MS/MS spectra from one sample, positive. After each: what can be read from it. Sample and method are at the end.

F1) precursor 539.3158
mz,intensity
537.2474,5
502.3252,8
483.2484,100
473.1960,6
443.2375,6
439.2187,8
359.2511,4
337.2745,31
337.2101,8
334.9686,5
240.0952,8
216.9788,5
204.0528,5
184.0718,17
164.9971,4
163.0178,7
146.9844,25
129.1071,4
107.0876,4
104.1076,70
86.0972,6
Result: Ion formula probably C27H48NaO9+. This ion alone may not settle the call. Some main peaks are unassigned, so the spectrum may be mixed. Eluted at 384 s.

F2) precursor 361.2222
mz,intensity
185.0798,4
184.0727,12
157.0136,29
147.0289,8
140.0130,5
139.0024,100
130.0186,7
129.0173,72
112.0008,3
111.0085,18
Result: Likely Tributyl citrate, CCCCOC(=O)CC(O)(CC(=O)OCCCC)C(=O)OCCCC (C18H32O7, [M+H]+). Class: Carboxylic acids and derivatives. Eluted at 392 s.
Chance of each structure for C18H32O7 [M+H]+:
- 0.78 Tributyl citrate, CCCCOC(=O)CC(O)(CC(=O)OCCCC)C(=O)OCCCC
- 0.05 dibutyl 2-(1-butylperoxyethenyl)-2-hydroxybutanedioate, C=C(OOCCCC)C(O)(CC(=O)OCCCC)C(=O)OCCCC
- 0.04 tris(2-methylpropyl) 2-hydroxypropane-1,2,3-tricarboxylate, CC(C)COC(=O)CC(O)(CC(=O)OCC(C)C)C(=O)OCC(C)C
- 0.13 other
Annotated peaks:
- 157.0136 C6H5O5+
- 147.0289 C5H7O5+
- 129.0173 C5H5O4+
- 111.0085 C5H3O3+

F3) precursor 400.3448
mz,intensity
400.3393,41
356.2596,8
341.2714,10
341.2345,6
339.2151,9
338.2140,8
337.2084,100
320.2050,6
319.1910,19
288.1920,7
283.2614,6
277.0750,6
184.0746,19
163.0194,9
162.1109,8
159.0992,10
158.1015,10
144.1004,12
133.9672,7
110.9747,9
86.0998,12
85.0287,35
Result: Ion formula C23H46NO4+; adduct and structure open. Some main peaks are unassigned, so the spectrum may be mixed. Eluted at 405 s.

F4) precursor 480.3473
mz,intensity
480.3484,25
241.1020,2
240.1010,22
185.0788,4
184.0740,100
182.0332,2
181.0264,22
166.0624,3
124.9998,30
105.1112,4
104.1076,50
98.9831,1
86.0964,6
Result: Ion formula C24H51NO6P+; adduct and structure open. Eluted at 405 s.

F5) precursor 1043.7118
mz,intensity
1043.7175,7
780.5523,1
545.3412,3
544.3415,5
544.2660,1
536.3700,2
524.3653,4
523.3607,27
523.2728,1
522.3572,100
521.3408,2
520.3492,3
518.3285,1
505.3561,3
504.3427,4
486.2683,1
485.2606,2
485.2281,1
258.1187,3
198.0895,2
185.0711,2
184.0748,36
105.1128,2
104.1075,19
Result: Ion formula C52H105N2O14P2+; adduct and structure open. Some main peaks are unassigned, so the spectrum may be mixed. Eluted at 406 s.

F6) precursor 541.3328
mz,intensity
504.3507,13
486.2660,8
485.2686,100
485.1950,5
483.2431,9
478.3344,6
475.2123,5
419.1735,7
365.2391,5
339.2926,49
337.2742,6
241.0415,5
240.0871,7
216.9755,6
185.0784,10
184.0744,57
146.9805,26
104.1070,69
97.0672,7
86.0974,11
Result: Neutral losses: C4H8 to 485.2686. Small ions: 104.1070 C5H14NO+, 86.0974 C5H12N+. Possible markers: 104.1070 (choline). No confident formula. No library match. Eluted at 406 s.

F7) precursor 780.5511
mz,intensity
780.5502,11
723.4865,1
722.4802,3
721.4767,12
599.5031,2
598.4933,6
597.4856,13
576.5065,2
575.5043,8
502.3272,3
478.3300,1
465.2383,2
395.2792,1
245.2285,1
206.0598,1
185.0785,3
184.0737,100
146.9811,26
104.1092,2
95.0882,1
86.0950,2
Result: Ion formula probably C42H80NNaO8P+. Class: Glycerophospholipids. Eluted at 413 s.
Annotated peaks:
- 780.5502 C42H80NNaO8P+ (precursor)
- 721.4767 C39H71NaO8P+
- 146.9811 C2H5NaO4P+

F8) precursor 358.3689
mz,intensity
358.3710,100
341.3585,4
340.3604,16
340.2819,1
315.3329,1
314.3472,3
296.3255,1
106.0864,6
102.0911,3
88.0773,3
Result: Ion formula C22H48NO2+; adduct and structure open. This scan alone may not settle the call. Eluted at 419 s.

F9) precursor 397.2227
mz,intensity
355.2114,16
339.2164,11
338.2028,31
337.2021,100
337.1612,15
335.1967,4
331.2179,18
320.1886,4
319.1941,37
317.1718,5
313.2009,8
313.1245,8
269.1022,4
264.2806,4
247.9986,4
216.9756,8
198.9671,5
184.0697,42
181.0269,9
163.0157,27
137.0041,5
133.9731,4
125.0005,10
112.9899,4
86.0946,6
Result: Neutral losses: C2H2O to 355.2114, C2H4O2 to 337.2021. Small ions: 86.0946 C5H12N+. No confident formula. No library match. Eluted at 427 s.

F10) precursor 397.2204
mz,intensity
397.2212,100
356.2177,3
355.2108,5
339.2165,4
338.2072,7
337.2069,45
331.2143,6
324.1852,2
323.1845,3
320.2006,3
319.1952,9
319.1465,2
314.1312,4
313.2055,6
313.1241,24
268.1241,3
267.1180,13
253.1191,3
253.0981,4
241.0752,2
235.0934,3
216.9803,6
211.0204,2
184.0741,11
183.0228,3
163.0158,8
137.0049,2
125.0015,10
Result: Ion formula C19H34NaO7+; adduct and structure open. This ion alone may not settle the call. Eluted at 430 s.

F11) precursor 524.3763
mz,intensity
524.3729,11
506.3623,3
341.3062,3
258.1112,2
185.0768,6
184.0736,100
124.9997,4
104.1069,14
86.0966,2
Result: Ion formula probably C26H55NO7P+. Class: Glycerophospholipids. This scan alone may not settle the call. Eluted at 433 s.
Annotated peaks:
- 524.3729 C26H55NO7P+ (precursor)
- 104.1069 C5H14NO+

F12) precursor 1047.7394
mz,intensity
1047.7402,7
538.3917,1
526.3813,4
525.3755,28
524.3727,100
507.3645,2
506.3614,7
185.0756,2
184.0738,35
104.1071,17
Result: Ion formula C52H109N2O14P2+; adduct and structure open. Some main peaks are unassigned, so the spectrum may be mixed. Eluted at 436 s.

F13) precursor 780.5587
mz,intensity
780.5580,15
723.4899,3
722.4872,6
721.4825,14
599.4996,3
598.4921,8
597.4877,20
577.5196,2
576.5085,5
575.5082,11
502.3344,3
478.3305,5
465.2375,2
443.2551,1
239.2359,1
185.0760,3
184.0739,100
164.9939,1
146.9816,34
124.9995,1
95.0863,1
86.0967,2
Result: Ion formula probably C42H80NNaO8P+. Class: Glycerophospholipids. Eluted at 439 s.
Annotated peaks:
- 721.4825 C39H71NaO8P+
- 146.9816 C2H5NaO4P+

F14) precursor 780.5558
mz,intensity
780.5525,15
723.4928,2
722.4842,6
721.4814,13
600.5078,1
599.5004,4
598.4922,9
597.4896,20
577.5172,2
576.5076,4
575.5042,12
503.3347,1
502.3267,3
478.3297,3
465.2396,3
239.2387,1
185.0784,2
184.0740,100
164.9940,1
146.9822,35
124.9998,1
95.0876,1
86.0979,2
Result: Ion formula probably C42H80NNaO8P+. Class: Glycerophospholipids. Eluted at 441 s.
Annotated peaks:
- 780.5525 C42H80NNaO8P+ (precursor)
- 721.4814 C39H71NaO8P+

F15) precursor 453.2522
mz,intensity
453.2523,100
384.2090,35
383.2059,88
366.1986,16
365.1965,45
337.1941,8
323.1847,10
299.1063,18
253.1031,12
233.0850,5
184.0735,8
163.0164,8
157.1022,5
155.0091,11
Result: Ranked ion formulas (unconfirmed): C30H33N2O2+ (score 0.18, explains 94%). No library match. Eluted at 447 s.

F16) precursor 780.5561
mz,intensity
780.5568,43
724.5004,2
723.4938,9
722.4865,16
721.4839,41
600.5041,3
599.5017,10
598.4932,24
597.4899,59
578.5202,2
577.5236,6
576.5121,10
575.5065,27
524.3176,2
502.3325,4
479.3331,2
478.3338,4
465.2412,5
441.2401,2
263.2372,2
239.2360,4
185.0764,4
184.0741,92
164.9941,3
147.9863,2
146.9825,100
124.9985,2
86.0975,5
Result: A weak lead: PC 36:5, C44H78NO8P, [M+H]+. Eluted at 452 s.
Annotated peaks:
- 780.5568 C44H79NO8P+ (precursor)
- 723.4938 C41H72O8P+
- 721.4839 C41H70O8P+
- 599.5017 C39H67O4+
- 575.5065 C37H67O4+
- 146.9825 C4H4O4P+
- 86.0975 C5H12N+

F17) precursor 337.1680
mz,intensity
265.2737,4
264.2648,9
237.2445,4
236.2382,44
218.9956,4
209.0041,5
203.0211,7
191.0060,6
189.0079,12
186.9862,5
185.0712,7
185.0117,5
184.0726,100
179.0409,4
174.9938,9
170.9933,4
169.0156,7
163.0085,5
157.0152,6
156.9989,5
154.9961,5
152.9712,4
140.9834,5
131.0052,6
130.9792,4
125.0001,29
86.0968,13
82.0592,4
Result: Reads as metal adduct ion. This scan alone may not settle the call. Eluted at 476 s.

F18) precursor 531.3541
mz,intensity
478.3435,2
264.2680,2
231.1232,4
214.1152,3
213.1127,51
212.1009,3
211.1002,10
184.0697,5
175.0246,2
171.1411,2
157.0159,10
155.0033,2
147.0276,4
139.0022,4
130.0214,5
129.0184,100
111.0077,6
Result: Ion formula probably C28H51O9+. Eluted at 485 s.
Annotated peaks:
- 213.1127 C11H17O4+
- 129.0184 C5H5O4+
- 111.0077 C5H3O3+

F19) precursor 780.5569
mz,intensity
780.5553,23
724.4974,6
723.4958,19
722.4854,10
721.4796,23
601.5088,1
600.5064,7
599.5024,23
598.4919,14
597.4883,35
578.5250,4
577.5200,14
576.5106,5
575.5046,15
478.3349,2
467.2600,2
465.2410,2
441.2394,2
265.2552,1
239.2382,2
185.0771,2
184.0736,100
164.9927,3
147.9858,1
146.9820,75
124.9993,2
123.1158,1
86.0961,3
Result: A weak lead: PC 36:5, C44H78NO8P, [M+H]+. Eluted at 493 s.
Annotated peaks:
- 780.5553 C44H79NO8P+ (precursor)
- 723.4958 C41H72O8P+
- 721.4796 C41H70O8P+
- 599.5024 C39H67O4+
- 577.5200 C37H69O4+
- 575.5046 C37H67O4+
- 146.9820 C4H4O4P+

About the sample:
Organism or sample type: Homo sapiens
Acquired on: maXis
Material: plasma
Study: S aureus infection biomarkers
Keywords: GNPS, Metabolomics, plasma, human
